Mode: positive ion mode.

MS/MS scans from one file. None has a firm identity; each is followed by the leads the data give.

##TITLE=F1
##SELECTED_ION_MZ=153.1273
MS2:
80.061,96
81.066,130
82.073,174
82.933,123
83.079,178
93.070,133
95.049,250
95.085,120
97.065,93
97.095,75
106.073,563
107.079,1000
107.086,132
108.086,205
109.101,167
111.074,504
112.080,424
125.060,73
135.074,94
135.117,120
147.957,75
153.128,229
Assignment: The ion is C10H17O+. Much of the strong signal is not assigned to this ion.

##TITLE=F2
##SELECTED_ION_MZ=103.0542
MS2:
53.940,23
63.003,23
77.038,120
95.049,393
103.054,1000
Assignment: Tentative composition C8H7+.

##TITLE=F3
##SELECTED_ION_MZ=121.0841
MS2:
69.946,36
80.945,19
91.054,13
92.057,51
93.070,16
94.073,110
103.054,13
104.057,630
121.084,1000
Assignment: Precursor loses NH3 to 104.057, HCN to 94.073.
